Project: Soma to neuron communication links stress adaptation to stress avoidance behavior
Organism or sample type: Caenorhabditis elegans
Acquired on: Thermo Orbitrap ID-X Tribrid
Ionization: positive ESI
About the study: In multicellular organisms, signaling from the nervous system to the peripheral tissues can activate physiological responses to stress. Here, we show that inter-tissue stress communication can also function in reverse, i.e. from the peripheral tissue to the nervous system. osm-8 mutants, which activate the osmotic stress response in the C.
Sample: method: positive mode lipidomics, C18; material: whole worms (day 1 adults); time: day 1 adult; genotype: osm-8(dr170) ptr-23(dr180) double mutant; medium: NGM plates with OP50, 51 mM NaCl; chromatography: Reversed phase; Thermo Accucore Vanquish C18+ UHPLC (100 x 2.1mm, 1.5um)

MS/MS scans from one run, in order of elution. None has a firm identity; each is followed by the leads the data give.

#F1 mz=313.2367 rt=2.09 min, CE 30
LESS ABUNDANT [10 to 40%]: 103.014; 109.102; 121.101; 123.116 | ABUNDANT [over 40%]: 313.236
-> Ion formula probably C18H33O4+. A better scan would help confirm this. The spectrum may be mixed.
Peaks:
313.236: C18H33O4+ (precursor)
123.116: C9H15+
121.101: C9H13+
109.102: C8H13+

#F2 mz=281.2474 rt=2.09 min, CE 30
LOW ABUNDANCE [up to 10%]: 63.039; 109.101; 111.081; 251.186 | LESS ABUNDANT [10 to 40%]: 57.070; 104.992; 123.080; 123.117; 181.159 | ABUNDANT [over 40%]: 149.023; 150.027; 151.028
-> Ion formula probably C18H33O2+. A better scan would help confirm this. Much of the strong signal is not assigned to this ion. The spectrum may be mixed.

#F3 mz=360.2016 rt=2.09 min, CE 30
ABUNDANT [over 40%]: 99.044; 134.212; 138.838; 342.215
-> Composition C17H30NO7+; not identified further. Another ion of the same compound would help confirm this. Much of the strong signal is not assigned to this ion. The spectrum may be mixed.

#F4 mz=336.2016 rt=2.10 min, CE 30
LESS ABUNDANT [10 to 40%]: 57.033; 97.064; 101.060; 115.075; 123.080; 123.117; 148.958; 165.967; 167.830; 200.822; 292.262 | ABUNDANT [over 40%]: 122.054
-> Composition C15H30NO7+; not identified further. A better scan would help confirm this. Much of the strong signal is not assigned to this ion. The spectrum may be mixed.

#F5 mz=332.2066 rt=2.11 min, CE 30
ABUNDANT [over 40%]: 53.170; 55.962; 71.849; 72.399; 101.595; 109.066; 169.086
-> Ion formula probably C16H30NO6+. A better scan would help confirm this. Much of the strong signal is not assigned to this ion. The spectrum may be mixed.

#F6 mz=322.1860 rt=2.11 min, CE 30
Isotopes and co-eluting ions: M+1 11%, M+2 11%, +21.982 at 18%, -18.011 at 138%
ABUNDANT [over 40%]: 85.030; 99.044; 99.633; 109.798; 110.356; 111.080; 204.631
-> Ion formula probably C14H28NO7+. A better scan would help confirm this. Much of the strong signal is not assigned to this ion.

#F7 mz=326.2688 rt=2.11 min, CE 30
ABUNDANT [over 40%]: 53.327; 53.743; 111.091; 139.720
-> Composition C19H36NO3+; not identified further. A better scan would help confirm this. Much of the strong signal is not assigned to this ion. The spectrum may be mixed.

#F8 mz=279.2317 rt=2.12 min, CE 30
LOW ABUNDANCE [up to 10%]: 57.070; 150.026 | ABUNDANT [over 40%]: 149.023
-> Composition C18H31O2+; not identified further. Another ion of the same compound would help confirm this. Much of the strong signal is not assigned to this ion. The spectrum may be mixed.

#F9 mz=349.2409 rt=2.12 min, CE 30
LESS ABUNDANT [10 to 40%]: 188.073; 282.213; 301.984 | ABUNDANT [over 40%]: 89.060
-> Ion formula probably C17H34NO6+. The selected precursor is its M+1 isotope peak. The spectrum may be mixed.

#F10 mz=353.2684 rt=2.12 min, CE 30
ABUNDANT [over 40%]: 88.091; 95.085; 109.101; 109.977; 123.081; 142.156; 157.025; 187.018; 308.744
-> Ion formula probably C21H37O4+. A better scan would help confirm this. The spectrum may be mixed.

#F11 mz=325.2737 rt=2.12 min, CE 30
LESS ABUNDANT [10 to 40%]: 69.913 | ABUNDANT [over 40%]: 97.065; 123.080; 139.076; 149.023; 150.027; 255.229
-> Ion formula probably C20H37O3+. A better scan would help confirm this. The spectrum may be mixed.

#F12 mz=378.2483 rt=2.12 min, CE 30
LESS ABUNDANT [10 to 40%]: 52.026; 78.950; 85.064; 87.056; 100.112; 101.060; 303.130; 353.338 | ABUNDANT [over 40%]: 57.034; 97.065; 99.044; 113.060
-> Ion formula probably C18H36NO7+. The spectrum may be mixed.
Peaks:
113.060: C6H9O2+
101.060: C5H9O2+
100.112: C6H14N+
99.044: C5H7O2+
97.065: C6H9O+
85.064: C5H9O+
57.034: C3H5O+

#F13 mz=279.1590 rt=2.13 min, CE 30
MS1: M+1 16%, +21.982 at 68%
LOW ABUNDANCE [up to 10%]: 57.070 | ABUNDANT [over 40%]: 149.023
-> Tentatively Dibutyl phthalate, CCCCOC(=O)c1ccccc1C(=O)OCCCC or a related isomer (C16H22O4, [M+H]+). Class: Benzene and substituted derivatives.
Structure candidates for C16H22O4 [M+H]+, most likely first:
Dibutyl phthalate, CCCCOC(=O)c1ccccc1C(=O)OCCCC: 0.55
Diisobutyl phthalate, CC(C)COC(=O)c1ccccc1C(=O)OCC(C)C: 0.11
not listed: 0.34
Peaks:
149.023: C8H5O3+

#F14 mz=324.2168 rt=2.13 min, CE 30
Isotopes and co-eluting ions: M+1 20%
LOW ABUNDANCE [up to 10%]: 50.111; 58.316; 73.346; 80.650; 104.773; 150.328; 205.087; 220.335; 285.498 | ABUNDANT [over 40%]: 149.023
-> Likely formula C18H26O4 ([M+NH4]+, ion C18H30NO4+). Class: Benzene and substituted derivatives.
Structure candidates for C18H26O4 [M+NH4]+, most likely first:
1-O-butyl 2-O-hexyl benzene-1,2-dicarboxylate, CCCCCCOC(=O)c1ccccc1C(=O)OCCCC: 0.18
not listed: 0.82
Peaks:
149.023: C8H5O3+

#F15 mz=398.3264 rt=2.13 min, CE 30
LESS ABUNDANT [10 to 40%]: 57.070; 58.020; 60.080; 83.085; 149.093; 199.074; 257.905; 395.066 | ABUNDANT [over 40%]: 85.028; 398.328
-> Ion formula probably C23H44NO4+. The spectrum may be mixed.
Peaks:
398.328: C23H44NO4+ (precursor)
85.028: C4H5O2+
83.085: C6H11+
60.080: C3H10N+
57.070: C4H9+

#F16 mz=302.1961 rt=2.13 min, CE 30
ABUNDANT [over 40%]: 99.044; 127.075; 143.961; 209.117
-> Ion formula probably C15H28NO5+. A better scan would help confirm this. The spectrum may be mixed.
Peaks:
209.117: C12H17O3+ loss of C3H11NO2
127.075: C7H11O2+
99.044: C5H7O2+

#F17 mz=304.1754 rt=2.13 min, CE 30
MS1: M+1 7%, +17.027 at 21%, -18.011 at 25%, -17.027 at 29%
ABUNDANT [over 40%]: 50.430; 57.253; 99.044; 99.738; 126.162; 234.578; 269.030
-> Ion formula probably C14H26NO6+. A better scan would help confirm this. Much of the strong signal is not assigned to this ion.

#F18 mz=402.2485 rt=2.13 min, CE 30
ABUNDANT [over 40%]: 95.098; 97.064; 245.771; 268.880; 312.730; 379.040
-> Ion formula probably C20H36NO7+. Another ion of the same compound would help confirm this. Much of the strong signal is not assigned to this ion. The spectrum may be mixed.

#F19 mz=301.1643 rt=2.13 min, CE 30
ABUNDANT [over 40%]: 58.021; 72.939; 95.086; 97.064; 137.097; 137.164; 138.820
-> Composition C15H25O6+; not identified further. Another ion of the same compound would help confirm this. The spectrum may be mixed.

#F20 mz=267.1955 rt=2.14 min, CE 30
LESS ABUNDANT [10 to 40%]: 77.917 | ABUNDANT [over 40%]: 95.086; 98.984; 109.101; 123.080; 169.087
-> Ion formula probably C16H27O3+. A better scan would help confirm this. The spectrum may be mixed.

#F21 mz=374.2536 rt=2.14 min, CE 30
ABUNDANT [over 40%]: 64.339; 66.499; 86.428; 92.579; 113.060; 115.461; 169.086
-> Ion formula probably C19H36NO6+. A better scan would help confirm this. Much of the strong signal is not assigned to this ion. The spectrum may be mixed.

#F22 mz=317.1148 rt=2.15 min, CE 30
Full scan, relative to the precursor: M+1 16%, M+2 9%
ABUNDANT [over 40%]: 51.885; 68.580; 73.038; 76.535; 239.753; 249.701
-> Composition C16H22KO4+; not identified further. Another ion of the same compound would help confirm this. Much of the strong signal is not assigned to this ion.

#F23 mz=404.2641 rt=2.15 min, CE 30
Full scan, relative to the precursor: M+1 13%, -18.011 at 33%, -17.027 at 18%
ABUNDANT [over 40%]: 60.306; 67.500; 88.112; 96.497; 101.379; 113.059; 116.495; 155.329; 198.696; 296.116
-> Ion formula probably C20H38NO7+. A better scan would help confirm this. Much of the strong signal is not assigned to this ion.

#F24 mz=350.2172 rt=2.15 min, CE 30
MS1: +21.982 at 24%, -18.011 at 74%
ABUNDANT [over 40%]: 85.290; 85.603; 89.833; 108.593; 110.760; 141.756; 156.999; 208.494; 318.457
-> Composition C16H32NO7+; not identified further. A better scan would help confirm this. Much of the strong signal is not assigned to this ion.

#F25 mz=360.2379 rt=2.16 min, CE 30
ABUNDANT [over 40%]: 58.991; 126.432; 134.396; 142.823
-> Ion formula probably C18H34NO6+. A better scan would help confirm this. Much of the strong signal is not assigned to this ion. The spectrum may be mixed.
